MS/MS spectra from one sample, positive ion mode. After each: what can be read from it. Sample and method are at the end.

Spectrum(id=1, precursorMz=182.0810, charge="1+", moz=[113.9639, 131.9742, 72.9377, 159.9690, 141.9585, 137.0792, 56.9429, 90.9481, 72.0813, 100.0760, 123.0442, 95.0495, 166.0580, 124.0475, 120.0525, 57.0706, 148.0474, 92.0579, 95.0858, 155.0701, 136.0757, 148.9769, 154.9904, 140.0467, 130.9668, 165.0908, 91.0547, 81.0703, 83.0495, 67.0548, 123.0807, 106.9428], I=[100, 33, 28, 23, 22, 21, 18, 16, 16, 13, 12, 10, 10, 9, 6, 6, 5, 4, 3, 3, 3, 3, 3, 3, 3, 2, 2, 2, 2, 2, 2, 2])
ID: Tentative composition C9H12NO3+. Much of the strong signal is not assigned to this ion. Elutes at 42 s.

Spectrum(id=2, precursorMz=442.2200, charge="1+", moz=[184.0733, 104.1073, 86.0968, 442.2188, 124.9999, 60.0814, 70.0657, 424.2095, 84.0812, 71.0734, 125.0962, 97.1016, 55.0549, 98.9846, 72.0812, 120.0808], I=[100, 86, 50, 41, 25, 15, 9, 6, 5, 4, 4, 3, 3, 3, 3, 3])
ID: Likely formula C18H36NO9P ([M+H]+, ion C18H37NO9P+). Elutes at 143 s.
Annotated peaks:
  60.0814: C3H10N+
  70.0657: C4H8N+
  84.0812: C5H10N+
  86.0968: C5H12N+
  104.1073: C5H14NO+
  124.9999: C2H6O4P+
  184.0733: C5H15NO4P+
  424.2095: C18H35NO8P+ (H2O lost)
  442.2188: precursor

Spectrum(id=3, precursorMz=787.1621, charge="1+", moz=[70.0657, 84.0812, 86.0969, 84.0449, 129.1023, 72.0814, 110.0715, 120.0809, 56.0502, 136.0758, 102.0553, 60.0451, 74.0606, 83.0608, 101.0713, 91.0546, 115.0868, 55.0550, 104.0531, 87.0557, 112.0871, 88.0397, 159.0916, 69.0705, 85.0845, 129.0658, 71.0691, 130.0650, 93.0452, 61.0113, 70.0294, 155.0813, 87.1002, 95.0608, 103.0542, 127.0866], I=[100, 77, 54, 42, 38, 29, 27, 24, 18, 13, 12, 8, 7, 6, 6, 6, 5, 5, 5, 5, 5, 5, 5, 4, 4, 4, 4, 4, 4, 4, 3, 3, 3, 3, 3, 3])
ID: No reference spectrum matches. Formula: undetermined. By mass alone: 120.0809 C8H10N+, 115.0868 C5H11N2O+, 110.0715 C5H8N3+, 102.0553 C4H8NO2+, 101.0713 C4H9N2O+, 91.0546 C7H7+, 87.0557 C3H7N2O+, 86.0969 C5H12N+, 84.0812 C5H10N+, 84.0449 C4H6NO+, 83.0608 C4H7N2+, 74.0606 C3H8NO+, 72.0814 C4H10N+, 70.0657 C4H8N+, 60.0451 C2H6NO+, 56.0502 C3H6N+, 55.0550 C4H7+. Possible markers: 120.0809 (phenylalanine immonium), 110.0715 (histidine immonium), 86.0969 (leucine or isoleucine immonium). Elutes at 143 s.

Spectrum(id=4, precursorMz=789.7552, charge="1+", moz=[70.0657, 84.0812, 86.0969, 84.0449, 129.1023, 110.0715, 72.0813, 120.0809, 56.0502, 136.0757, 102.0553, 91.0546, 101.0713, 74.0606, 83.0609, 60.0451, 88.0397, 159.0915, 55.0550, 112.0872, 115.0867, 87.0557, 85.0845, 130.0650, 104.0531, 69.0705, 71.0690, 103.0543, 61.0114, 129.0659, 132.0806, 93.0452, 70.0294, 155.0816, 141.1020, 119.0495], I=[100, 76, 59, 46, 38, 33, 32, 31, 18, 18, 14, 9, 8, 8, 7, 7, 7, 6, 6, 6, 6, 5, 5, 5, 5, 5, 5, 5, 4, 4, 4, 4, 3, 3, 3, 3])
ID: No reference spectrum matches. Formula: undetermined. By mass alone: 159.0915 C10H11N2+, 120.0809 C8H10N+, 115.0867 C5H11N2O+, 112.0872 C5H10N3+, 110.0715 C5H8N3+, 102.0553 C4H8NO2+, 101.0713 C4H9N2O+, 91.0546 C7H7+, 88.0397 C3H6NO2+, 87.0557 C3H7N2O+, 86.0969 C5H12N+, 84.0812 C5H10N+, 84.0449 C4H6NO+, 83.0609 C4H7N2+, 74.0606 C3H8NO+, 72.0813 C4H10N+, 70.0657 C4H8N+, 60.0451 C2H6NO+, 56.0502 C3H6N+, 55.0550 C4H7+. Possible markers: 120.0809 (phenylalanine immonium), 110.0715 (histidine immonium), 86.0969 (leucine or isoleucine immonium). Elutes at 144 s.

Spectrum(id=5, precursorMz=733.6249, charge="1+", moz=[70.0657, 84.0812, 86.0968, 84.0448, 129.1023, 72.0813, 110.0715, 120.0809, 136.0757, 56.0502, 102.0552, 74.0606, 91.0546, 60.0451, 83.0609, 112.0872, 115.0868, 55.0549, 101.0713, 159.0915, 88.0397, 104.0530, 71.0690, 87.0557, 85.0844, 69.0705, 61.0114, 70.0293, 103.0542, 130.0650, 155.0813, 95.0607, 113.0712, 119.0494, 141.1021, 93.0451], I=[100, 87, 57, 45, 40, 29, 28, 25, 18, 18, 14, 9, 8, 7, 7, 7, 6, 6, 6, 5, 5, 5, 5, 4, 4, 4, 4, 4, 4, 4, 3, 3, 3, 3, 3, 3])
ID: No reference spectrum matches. Formula: undetermined. By mass alone: 159.0915 C10H11N2+, 120.0809 C8H10N+, 115.0868 C5H11N2O+, 112.0872 C5H10N3+, 110.0715 C5H8N3+, 102.0552 C4H8NO2+, 101.0713 C4H9N2O+, 91.0546 C7H7+, 86.0968 C5H12N+, 84.0812 C5H10N+, 84.0448 C4H6NO+, 83.0609 C4H7N2+, 74.0606 C3H8NO+, 72.0813 C4H10N+, 70.0657 C4H8N+, 60.0451 C2H6NO+, 56.0502 C3H6N+, 55.0549 C4H7+. Possible markers: 120.0809 (phenylalanine immonium), 110.0715 (histidine immonium), 86.0968 (leucine or isoleucine immonium). Elutes at 144 s.

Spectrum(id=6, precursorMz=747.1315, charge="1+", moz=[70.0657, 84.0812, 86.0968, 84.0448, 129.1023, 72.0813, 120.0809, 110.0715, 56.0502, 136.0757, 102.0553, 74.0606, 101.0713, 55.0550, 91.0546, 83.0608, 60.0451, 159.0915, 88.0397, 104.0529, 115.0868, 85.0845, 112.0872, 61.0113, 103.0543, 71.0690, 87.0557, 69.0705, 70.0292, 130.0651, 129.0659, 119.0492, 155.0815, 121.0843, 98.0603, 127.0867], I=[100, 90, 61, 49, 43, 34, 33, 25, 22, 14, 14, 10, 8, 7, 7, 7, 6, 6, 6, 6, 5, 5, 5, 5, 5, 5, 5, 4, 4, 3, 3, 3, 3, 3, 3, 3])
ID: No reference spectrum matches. Formula: undetermined. By mass alone: 159.0915 C10H11N2+, 120.0809 C8H10N+, 115.0868 C5H11N2O+, 110.0715 C5H8N3+, 102.0553 C4H8NO2+, 101.0713 C4H9N2O+, 91.0546 C7H7+, 88.0397 C3H6NO2+, 86.0968 C5H12N+, 84.0812 C5H10N+, 84.0448 C4H6NO+, 83.0608 C4H7N2+, 74.0606 C3H8NO+, 72.0813 C4H10N+, 70.0657 C4H8N+, 60.0451 C2H6NO+, 56.0502 C3H6N+, 55.0550 C4H7+. Possible markers: 120.0809 (phenylalanine immonium), 110.0715 (histidine immonium), 86.0968 (leucine or isoleucine immonium). Elutes at 144 s.

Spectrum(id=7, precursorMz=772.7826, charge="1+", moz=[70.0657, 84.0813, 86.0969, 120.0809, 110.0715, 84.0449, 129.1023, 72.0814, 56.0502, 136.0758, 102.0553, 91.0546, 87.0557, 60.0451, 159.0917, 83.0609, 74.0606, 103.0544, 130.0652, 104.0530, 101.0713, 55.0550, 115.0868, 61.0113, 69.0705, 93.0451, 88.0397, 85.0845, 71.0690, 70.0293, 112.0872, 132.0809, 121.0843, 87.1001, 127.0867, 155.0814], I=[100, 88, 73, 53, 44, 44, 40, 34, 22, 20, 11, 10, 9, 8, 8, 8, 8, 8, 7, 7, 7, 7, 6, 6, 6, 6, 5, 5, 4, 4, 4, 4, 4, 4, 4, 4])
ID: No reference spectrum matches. Formula: undetermined. By mass alone: 159.0917 C10H11N2+, 130.0652 C9H8N+, 120.0809 C8H10N+, 115.0868 C5H11N2O+, 110.0715 C5H8N3+, 103.0544 C8H7+, 102.0553 C4H8NO2+, 101.0713 C4H9N2O+, 93.0451 C5H5N2+, 91.0546 C7H7+, 88.0397 C3H6NO2+, 87.0557 C3H7N2O+, 86.0969 C5H12N+, 84.0813 C5H10N+, 84.0449 C4H6NO+, 83.0609 C4H7N2+, 74.0606 C3H8NO+, 72.0814 C4H10N+, 70.0657 C4H8N+, 69.0705 C5H9+, 60.0451 C2H6NO+, 56.0502 C3H6N+, 55.0550 C4H7+. Possible markers: 120.0809 (phenylalanine immonium), 110.0715 (histidine immonium), 86.0969 (leucine or isoleucine immonium). Elutes at 146 s.

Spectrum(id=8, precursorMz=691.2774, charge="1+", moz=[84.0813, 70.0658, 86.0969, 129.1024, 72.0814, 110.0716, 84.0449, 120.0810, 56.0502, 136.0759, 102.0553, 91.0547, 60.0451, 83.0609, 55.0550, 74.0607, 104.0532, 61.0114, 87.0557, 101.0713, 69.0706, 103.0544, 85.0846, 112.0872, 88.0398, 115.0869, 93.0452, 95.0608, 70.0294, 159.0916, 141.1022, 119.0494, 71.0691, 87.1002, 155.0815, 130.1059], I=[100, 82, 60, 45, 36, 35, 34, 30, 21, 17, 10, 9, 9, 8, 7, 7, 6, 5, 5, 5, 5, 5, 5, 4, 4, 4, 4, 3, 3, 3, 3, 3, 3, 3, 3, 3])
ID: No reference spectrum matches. Formula: undetermined. By mass alone: 120.0810 C8H10N+, 110.0716 C5H8N3+, 102.0553 C4H8NO2+, 91.0547 C7H7+, 86.0969 C5H12N+, 84.0813 C5H10N+, 84.0449 C4H6NO+, 83.0609 C4H7N2+, 74.0607 C3H8NO+, 72.0814 C4H10N+, 70.0658 C4H8N+, 60.0451 C2H6NO+, 56.0502 C3H6N+, 55.0550 C4H7+. Possible markers: 120.0810 (phenylalanine immonium), 110.0716 (histidine immonium), 86.0969 (leucine or isoleucine immonium). Elutes at 147 s.

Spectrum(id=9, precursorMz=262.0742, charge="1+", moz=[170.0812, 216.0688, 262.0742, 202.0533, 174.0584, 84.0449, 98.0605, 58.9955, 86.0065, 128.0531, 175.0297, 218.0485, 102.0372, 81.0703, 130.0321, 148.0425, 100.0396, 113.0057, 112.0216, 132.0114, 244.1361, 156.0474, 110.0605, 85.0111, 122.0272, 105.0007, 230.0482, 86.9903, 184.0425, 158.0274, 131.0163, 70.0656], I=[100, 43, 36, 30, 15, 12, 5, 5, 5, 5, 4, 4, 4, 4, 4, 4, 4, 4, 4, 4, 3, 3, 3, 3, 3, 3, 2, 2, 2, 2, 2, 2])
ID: Tentative composition C10H16NO5S+. Elutes at 147 s.
Annotated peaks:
  58.9955: C2H3S+
  81.0703: C6H9+ (C4H7NO5S lost)
  84.0449: C4H6NO+ (C6H10O4S lost)
  86.0065: C3H4NS+ (C7H12O5 lost)
  98.0605: C5H8NO+ (C5H8O4S lost)
  102.0372: C4H8NS+ (C6H8O5 lost)
  128.0531: C6H10NS+ (C4H6O5 lost)
  130.0321: C5H8NOS+ (C5H8O4 lost)
  148.0425: C5H10NO2S+ (C5H6O3 lost)
  170.0812: C8H12NO3+ (C2H4O2S lost)
  174.0584: C7H12NO2S+ (C3H4O3 lost)
  202.0533: C8H12NO3S+ (C2H4O2 lost)
  216.0688: C9H14NO3S+ (CH2O2 lost)
  218.0485: C8H12NO4S+ (C2H4O lost)
  262.0742: precursor

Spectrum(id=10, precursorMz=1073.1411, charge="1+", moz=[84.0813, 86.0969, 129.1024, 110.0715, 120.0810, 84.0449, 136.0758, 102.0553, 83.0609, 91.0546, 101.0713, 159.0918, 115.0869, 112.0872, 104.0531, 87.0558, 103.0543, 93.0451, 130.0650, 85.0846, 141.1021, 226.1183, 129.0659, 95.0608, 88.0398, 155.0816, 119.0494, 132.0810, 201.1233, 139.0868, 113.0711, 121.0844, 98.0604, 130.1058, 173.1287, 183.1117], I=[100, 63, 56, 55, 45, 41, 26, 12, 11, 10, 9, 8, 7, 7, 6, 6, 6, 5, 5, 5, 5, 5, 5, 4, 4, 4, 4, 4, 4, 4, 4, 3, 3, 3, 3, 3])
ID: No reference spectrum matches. Formula: undetermined. By mass alone: 159.0918 C10H11N2+, 130.0650 C9H8N+, 120.0810 C8H10N+, 115.0869 C5H11N2O+, 112.0872 C5H10N3+, 110.0715 C5H8N3+, 103.0543 C8H7+, 102.0553 C4H8NO2+, 101.0713 C4H9N2O+, 93.0451 C5H5N2+, 91.0546 C7H7+, 87.0558 C3H7N2O+, 86.0969 C5H12N+, 84.0813 C5H10N+, 84.0449 C4H6NO+, 83.0609 C4H7N2+. Possible markers: 120.0810 (phenylalanine immonium), 110.0715 (histidine immonium), 86.0969 (leucine or isoleucine immonium). Elutes at 148 s.

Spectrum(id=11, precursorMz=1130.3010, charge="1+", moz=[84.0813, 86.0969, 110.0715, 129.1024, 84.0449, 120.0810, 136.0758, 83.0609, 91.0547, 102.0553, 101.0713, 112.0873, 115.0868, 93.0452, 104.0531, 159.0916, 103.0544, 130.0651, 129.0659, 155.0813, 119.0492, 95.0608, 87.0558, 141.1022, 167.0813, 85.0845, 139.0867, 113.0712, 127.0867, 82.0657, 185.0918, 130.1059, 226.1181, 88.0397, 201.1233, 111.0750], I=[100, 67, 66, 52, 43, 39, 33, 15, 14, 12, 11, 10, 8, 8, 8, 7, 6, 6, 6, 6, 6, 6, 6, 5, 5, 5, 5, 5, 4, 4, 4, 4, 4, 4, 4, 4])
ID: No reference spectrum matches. Formula: undetermined. By mass alone: 159.0916 C10H11N2+, 130.0651 C9H8N+, 129.0659 C5H9N2O2+, 120.0810 C8H10N+, 115.0868 C5H11N2O+, 110.0715 C5H8N3+, 103.0544 C8H7+, 102.0553 C4H8NO2+, 101.0713 C4H9N2O+, 95.0608 C5H7N2+, 93.0452 C5H5N2+, 91.0547 C7H7+, 87.0558 C3H7N2O+, 86.0969 C5H12N+, 84.0813 C5H10N+, 84.0449 C4H6NO+, 83.0609 C4H7N2+. Possible markers: 120.0810 (phenylalanine immonium), 110.0715 (histidine immonium), 86.0969 (leucine or isoleucine immonium). Elutes at 148 s.

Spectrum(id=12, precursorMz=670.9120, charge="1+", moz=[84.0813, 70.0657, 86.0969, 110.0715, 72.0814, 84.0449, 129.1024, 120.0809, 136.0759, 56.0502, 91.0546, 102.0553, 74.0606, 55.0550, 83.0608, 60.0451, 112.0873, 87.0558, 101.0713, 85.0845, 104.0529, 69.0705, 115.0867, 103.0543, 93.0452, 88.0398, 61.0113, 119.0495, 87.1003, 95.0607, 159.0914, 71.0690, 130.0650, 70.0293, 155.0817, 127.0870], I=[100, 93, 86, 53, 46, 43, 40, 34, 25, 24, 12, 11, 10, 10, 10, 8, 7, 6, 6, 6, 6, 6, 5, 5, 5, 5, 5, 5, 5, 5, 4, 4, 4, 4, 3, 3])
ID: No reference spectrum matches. Formula: undetermined. By mass alone: 120.0809 C8H10N+, 115.0867 C5H11N2O+, 110.0715 C5H8N3+, 103.0543 C8H7+, 102.0553 C4H8NO2+, 101.0713 C4H9N2O+, 93.0452 C5H5N2+, 91.0546 C7H7+, 88.0398 C3H6NO2+, 87.0558 C3H7N2O+, 86.0969 C5H12N+, 84.0813 C5H10N+, 84.0449 C4H6NO+, 83.0608 C4H7N2+, 74.0606 C3H8NO+, 72.0814 C4H10N+, 70.0657 C4H8N+, 69.0705 C5H9+, 60.0451 C2H6NO+, 56.0502 C3H6N+, 55.0550 C4H7+. Possible markers: 120.0809 (phenylalanine immonium), 110.0715 (histidine immonium), 86.0969 (leucine or isoleucine immonium). Elutes at 148 s.

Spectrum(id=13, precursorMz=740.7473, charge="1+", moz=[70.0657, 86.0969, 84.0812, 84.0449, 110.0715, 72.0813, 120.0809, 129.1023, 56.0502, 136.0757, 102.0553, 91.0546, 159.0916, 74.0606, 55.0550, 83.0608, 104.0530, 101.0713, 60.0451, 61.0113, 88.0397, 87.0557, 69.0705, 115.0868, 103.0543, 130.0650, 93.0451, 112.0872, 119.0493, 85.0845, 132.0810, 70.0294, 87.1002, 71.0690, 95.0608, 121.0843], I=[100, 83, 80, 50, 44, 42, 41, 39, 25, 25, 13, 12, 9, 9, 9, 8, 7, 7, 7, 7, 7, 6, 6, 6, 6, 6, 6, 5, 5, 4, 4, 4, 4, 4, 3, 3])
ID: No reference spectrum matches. Ranked ion formulas (unconfirmed): C47H98NO4+ (73% of fragment height). Assuming C47H98NO4+: fragment formulas: 103.0543 C8H7+, 91.0546 C7H7+, 69.0705 C5H9+, 55.0550 C4H7+. Elutes at 151 s.

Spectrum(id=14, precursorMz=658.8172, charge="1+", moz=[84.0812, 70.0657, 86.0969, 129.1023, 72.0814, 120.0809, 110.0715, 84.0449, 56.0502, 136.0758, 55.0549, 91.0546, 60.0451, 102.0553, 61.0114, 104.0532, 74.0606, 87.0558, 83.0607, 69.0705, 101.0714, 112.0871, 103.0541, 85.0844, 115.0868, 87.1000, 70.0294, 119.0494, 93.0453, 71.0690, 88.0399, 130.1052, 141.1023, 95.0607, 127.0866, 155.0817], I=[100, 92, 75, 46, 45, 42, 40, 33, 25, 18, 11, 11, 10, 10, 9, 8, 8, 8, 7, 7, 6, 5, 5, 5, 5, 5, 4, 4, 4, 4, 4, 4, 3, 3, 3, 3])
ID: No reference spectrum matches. Formula: undetermined. By mass alone: 120.0809 C8H10N+, 112.0871 C5H10N3+, 110.0715 C5H8N3+, 103.0541 C8H7+, 102.0553 C4H8NO2+, 101.0714 C4H9N2O+, 91.0546 C7H7+, 87.0558 C3H7N2O+, 86.0969 C5H12N+, 84.0812 C5H10N+, 84.0449 C4H6NO+, 83.0607 C4H7N2+, 74.0606 C3H8NO+, 72.0814 C4H10N+, 70.0657 C4H8N+, 69.0705 C5H9+, 60.0451 C2H6NO+, 56.0502 C3H6N+, 55.0549 C4H7+. Possible markers: 120.0809 (phenylalanine immonium), 110.0715 (histidine immonium), 86.0969 (leucine or isoleucine immonium). Elutes at 152 s.

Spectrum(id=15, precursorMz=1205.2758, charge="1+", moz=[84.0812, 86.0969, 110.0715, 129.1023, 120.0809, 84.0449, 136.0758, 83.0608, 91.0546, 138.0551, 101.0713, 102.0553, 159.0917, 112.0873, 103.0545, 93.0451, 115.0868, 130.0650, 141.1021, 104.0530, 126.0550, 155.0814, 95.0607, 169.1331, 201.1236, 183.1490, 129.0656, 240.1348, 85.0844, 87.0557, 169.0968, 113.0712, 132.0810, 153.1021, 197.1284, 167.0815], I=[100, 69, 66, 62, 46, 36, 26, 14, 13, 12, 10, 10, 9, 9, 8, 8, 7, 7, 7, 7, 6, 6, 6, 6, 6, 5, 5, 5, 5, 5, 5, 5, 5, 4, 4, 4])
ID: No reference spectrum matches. Formula: undetermined. By mass alone: 159.0917 C10H11N2+, 130.0650 C9H8N+, 129.0656 C5H9N2O2+, 120.0809 C8H10N+, 115.0868 C5H11N2O+, 110.0715 C5H8N3+, 103.0545 C8H7+, 102.0553 C4H8NO2+, 101.0713 C4H9N2O+, 95.0607 C5H7N2+, 93.0451 C5H5N2+, 91.0546 C7H7+, 86.0969 C5H12N+, 84.0812 C5H10N+, 84.0449 C4H6NO+, 83.0608 C4H7N2+. Possible markers: 120.0809 (phenylalanine immonium), 110.0715 (histidine immonium), 86.0969 (leucine or isoleucine immonium). Elutes at 154 s.

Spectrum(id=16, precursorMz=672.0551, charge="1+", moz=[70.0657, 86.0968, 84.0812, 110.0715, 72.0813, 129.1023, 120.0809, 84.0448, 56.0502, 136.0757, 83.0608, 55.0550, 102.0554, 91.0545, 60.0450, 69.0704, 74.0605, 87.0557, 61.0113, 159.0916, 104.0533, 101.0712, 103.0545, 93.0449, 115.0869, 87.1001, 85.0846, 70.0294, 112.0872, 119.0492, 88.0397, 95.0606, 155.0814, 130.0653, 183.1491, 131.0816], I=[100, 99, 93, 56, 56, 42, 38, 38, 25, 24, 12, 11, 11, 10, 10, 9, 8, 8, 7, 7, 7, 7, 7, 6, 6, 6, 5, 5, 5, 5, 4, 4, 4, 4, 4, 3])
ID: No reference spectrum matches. Formula: undetermined. By mass alone: 159.0916 C10H11N2+, 120.0809 C8H10N+, 115.0869 C5H11N2O+, 110.0715 C5H8N3+, 103.0545 C8H7+, 102.0554 C4H8NO2+, 101.0712 C4H9N2O+, 93.0449 C5H5N2+, 91.0545 C7H7+, 87.0557 C3H7N2O+, 86.0968 C5H12N+, 84.0812 C5H10N+, 84.0448 C4H6NO+, 83.0608 C4H7N2+, 74.0605 C3H8NO+, 72.0813 C4H10N+, 70.0657 C4H8N+, 70.0294 C3H4NO+, 69.0704 C5H9+, 60.0450 C2H6NO+, 56.0502 C3H6N+, 55.0550 C4H7+. Possible markers: 120.0809 (phenylalanine immonium), 110.0715 (histidine immonium), 86.0968 (leucine or isoleucine immonium). Elutes at 155 s.

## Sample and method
Organism or sample type: Golden Syrian hamster
MS platform: Q Exactive Plus
Run details: treatment: no antibiotics; method: C8 column, positive mode, Q Exactive Plus; health: infected with Leishmania donovani; material: gut
Data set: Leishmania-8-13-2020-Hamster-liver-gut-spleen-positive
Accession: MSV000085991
